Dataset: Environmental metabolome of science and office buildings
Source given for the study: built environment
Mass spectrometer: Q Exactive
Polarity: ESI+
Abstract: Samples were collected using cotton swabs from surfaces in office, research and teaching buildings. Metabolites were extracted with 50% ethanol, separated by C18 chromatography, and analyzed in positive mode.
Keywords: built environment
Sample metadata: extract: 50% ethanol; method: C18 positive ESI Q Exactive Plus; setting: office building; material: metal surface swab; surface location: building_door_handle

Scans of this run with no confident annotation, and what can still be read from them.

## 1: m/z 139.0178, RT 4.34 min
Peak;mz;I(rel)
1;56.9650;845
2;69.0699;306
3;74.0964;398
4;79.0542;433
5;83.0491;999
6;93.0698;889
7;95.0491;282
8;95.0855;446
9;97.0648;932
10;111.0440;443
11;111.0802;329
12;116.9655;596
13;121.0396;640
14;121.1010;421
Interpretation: No annotation.

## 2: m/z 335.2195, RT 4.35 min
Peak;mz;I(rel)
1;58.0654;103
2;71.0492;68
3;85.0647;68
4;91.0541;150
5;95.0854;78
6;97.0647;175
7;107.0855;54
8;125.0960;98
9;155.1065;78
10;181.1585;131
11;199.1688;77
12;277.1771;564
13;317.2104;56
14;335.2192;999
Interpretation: Best ion formula, uncertain: C18H32NaO4+. The call may need more than this one scan. (p = 0.64).
Fragment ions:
- 335.2192 = C18H32NaO4+ precursor
- 277.1771 = C15H26NaO3+ loss of C3H6O
- 199.1688 = C12H23O2+
- 181.1585 = C12H21O+
- 155.1065 = C9H15O2+
- 107.0855 = C8H11+
- 97.0647 = C6H9O+
- 95.0854 = C7H11+
- 91.0541 = C7H7+
- 85.0647 = C5H9O+
- 71.0492 = C4H7O+

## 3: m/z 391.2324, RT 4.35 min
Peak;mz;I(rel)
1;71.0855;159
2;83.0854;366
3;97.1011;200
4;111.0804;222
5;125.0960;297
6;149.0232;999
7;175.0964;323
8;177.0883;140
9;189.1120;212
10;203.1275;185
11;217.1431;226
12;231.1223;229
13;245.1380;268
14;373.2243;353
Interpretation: Best ion formula, uncertain: C19H35O8+.
Fragment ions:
- 245.1380 = C12H21O5+
- 231.1223 = C11H19O5+
- 217.1431 = C11H21O4+
- 203.1275 = C10H19O4+
- 189.1120 = C9H17O4+
- 175.0964 = C8H15O4+
- 149.0232 = C8H5O3+
- 111.0804 = C7H11O+
- 97.1011 = C7H13+
- 83.0854 = C6H11+
- 71.0855 = C5H11+
